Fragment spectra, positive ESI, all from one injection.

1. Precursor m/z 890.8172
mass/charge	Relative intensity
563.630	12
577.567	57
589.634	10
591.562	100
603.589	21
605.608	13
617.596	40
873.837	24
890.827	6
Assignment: Tentative composition C56H108NO6+. This scan alone may not settle the call. RT = 71.1 min

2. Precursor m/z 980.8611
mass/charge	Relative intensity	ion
603.595	19
627.622	4
631.592	12	C41H77NO3+•
634.722	5	C44H92N+
653.648	11
681.574	44
683.707	4	C48H91O+
945.928	5
963.865	100	C63H113NO5+•
Assignment: Tentative composition C63H114NO6+. (p = 0.58). RT = 71.1 min

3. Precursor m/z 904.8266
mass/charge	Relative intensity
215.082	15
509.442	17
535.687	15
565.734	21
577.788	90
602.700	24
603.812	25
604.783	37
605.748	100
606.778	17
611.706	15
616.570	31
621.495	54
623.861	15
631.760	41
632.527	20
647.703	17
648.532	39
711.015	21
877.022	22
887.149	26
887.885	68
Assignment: Tentative composition C57H108NO6+. What was isolated is the M+2 isotope of that ion. RT = 71.2 min

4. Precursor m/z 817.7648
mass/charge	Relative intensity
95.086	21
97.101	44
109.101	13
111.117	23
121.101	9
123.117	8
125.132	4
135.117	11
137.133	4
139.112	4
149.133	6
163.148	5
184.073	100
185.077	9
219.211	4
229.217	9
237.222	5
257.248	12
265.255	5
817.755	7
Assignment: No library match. No formula scored well. By mass alone: 149.133 C11H17+, 135.117 C10H15+, 123.117 C9H15+, 121.101 C9H13+, 111.117 C8H15+, 109.101 C8H13+, 97.101 C7H13+, 95.086 C7H11+. RT = 71.2 min

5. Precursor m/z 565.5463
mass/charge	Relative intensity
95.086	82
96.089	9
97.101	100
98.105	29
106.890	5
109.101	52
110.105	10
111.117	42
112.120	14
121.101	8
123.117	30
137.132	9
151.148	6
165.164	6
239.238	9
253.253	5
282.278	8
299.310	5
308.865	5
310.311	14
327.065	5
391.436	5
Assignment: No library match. Formula candidates: C39H69N2+ (score 0.34, explains 59%). By mass alone: 165.164 C12H21+, 151.148 C11H19+, 137.132 C10H17+, 123.117 C9H15+, 121.101 C9H13+, 111.117 C8H15+, 109.101 C8H13+, 97.101 C7H13+, 95.086 C7H11+. RT = 71.2 min

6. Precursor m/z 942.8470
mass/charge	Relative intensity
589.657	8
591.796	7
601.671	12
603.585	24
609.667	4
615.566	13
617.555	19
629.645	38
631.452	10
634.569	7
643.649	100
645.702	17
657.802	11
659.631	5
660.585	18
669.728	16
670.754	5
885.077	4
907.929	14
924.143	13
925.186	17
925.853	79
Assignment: Tentative composition C60H112NO6+. RT = 71.3 min

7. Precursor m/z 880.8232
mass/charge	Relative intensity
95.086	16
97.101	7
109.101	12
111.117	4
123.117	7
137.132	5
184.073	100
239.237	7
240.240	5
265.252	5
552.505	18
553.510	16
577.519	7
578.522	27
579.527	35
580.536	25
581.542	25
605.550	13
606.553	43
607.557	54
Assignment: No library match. No formula scored well. By mass alone: 123.117 C9H15+, 109.101 C8H13+, 97.101 C7H13+, 95.086 C7H11+. RT = 71.3 min

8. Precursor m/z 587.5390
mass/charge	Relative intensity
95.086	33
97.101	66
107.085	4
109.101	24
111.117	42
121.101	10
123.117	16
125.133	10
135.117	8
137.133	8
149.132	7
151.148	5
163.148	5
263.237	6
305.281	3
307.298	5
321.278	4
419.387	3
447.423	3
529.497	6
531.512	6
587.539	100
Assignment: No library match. Formula candidates: C39H71O3+ (score 0.80, explains 94%). If right, neutral C39H70O3, [M+H]+. Assuming C39H71O3+: fragment formulas: 531.512 C36H67O2+, 529.497 C36H65O2+, 419.387 C28H51O2+, 321.278 C21H37O2+, 263.237 C18H31O+, 163.148 C12H19+, 151.148 C11H19+, 149.132 C11H17+, 137.133 C10H17+, 135.117 C10H15+, 125.133 C9H17+, 123.117 C9H15+, 121.101 C9H13+, 111.117 C8H15+, 109.101 C8H13+, 107.085 C8H11+, 97.101 C7H13+, 95.086 C7H11+. RT = 71.3 min

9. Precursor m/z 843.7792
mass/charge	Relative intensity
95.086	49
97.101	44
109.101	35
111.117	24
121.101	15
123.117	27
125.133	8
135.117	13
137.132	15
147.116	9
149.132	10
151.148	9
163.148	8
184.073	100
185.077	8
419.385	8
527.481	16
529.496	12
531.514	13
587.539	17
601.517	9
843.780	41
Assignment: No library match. No formula scored well. By mass alone: 163.148 C12H19+, 151.148 C11H19+, 149.132 C11H17+, 147.116 C11H15+, 137.132 C10H17+, 135.117 C10H15+, 125.133 C9H17+, 123.117 C9H15+, 121.101 C9H13+, 111.117 C8H15+, 109.101 C8H13+, 97.101 C7H13+, 95.086 C7H11+. RT = 71.3 min

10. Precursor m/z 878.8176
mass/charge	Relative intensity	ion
551.505	32	C35H67O4+
577.554	81	C38H73O3+
579.566	74
605.575	100
861.804	13
Assignment: Tentative composition C55H108NO6+. Class: Glycerolipids. (p = 0.79). RT = 71.4 min

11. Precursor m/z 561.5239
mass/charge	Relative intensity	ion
95.086	22	C7H11+
96.010	3
97.101	38	C7H13+
99.117	7	C7H15+
109.101	18	C8H13+
111.117	18	C8H15+
113.133	5	C8H17+
119.052	4
121.101	8	C9H13+
123.117	11	C9H15+
125.133	5	C9H17+
135.117	4	C10H15+
137.133	5	C10H17+
149.133	4	C11H17+
163.147	4
184.124	3
245.226	7	C18H29+
263.237	12	C18H31O+
321.279	3	C21H37O2+
337.296	4
381.428	3
561.524	100	C37H69O3+ precursor
Assignment: Tentative composition C37H69O3+. This ion alone may not settle the call. (p = 0.55). RT = 71.5 min

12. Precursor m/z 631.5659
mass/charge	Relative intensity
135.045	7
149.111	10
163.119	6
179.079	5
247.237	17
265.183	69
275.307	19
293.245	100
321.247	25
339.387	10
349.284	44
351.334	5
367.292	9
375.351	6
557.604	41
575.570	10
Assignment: Ion formula C41H75O4+; adduct and structure open. This scan alone may not settle the call. RT = 71.5 min

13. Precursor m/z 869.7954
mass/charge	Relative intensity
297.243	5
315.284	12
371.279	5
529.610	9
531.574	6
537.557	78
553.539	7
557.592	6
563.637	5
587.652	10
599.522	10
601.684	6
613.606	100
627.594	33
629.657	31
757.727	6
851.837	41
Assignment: Ion formula C57H105O5+; adduct and structure open. This scan alone may not settle the call. RT = 71.6 min

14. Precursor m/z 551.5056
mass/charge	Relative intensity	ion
95.086	86	C7H11+
97.101	31	C7H13+
109.101	57	C8H13+
111.117	6	C8H15+
123.117	29	C9H15+
137.133	14	C10H17+
151.149	4	C11H19+
165.163	4
221.226	7	C16H29+
239.237	36	C16H31O+
439.207	5
495.267	5
551.502	100	C35H67O4+ precursor
Assignment: Ion formula C35H67O4+; adduct and structure open. Class: Glycerolipids. (p = 1.00). RT = 71.7 min

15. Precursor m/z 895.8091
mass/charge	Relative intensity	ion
95.086	13	C7H11+
97.101	12	C7H13+
109.101	11	C8H13+
119.086	7	C9H11+
121.101	10	C9H13+
123.117	8	C9H15+
133.101	10	C10H13+
135.117	9	C10H15+
184.073	9
189.163	8	C14H21+
203.179	34	C15H23+
217.195	25	C16H25+
297.257	25	C22H33+
315.268	100	C22H35O+
339.289	9	C21H39O3+
371.294	10	C25H39O2+
563.539	19	C37H71O3+
579.514	9
613.559	7
639.571	8
653.549	20	C38H73N2O6+
895.809	40	C54H107N2O7+ precursor
Assignment: Tentative composition C54H107N2O7+. This ion alone may not settle the call. (p = 0.64). RT = 71.7 min

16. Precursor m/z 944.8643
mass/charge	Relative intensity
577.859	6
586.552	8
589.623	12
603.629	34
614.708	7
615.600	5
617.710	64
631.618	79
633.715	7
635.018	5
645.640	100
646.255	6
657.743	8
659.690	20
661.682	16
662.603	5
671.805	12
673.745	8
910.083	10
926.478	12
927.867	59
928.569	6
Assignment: Tentative composition C60H114NO6+. RT = 71.7 min

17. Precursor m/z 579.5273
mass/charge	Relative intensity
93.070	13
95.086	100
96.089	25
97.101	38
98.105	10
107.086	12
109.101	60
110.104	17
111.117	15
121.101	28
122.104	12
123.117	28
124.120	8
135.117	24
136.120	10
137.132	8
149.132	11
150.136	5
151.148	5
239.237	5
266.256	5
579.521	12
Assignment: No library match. Formula candidates: C37H72O2P+ (score 0.82, explains 69%). If right, neutral C37H71O2P, [M+H]+. By mass alone: 151.148 C11H19+, 149.132 C11H17+, 137.132 C10H17+, 135.117 C10H15+, 123.117 C9H15+, 121.101 C9H13+, 111.117 C8H15+, 109.101 C8H13+, 107.086 C8H11+, 97.101 C7H13+, 95.086 C7H11+, 93.070 C7H9+. RT = 71.7 min

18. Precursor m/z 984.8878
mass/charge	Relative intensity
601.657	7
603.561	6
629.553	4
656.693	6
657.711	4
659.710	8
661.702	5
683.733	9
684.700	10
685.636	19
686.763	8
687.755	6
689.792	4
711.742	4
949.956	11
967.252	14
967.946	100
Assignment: Tentative composition C63H116NO6+. What was isolated is the M+2 isotope of that ion. RT = 71.7 min

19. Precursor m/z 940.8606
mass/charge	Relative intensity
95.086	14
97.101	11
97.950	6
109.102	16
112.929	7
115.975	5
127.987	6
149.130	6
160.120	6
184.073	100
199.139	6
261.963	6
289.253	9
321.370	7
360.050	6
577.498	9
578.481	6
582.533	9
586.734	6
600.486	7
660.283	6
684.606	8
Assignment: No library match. No formula scored well. By mass alone: 109.102 C8H13+, 97.101 C7H13+, 95.086 C7H11+. RT = 71.8 min

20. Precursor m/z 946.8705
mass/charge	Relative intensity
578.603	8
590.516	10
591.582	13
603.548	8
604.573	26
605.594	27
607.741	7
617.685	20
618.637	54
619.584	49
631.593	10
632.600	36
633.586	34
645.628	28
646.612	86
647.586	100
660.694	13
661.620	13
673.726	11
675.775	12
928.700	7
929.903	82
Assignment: Tentative composition C60H114NO6+. What was isolated is the M+2 isotope of that ion. RT = 71.8 min

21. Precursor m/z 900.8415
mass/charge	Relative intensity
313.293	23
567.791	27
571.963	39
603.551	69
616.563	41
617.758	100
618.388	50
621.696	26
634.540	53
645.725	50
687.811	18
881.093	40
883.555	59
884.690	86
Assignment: Tentative composition C58H110NO5+. This ion alone may not settle the call. RT = 71.8 min

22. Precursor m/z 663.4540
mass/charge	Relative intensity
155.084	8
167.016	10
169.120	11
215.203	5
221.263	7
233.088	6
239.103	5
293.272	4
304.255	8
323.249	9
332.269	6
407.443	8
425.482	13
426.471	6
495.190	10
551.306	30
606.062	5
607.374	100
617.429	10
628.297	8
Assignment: Ion formula C42H64O4P+; adduct and structure open. This scan alone may not settle the call. RT = 71.8 min

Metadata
Source: Homo sapiens
Acquired on: LTQ Orbitrap Velos
Time: 36 h
Treatment: mock infection
Material: cultured lung cells, lipid extract
Extract: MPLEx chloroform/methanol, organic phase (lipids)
Method: lipidomics LC-MS/MS, positive mode, C18 column, LTQ Orbitrap Velos
Strain: Calu-3
Dataset: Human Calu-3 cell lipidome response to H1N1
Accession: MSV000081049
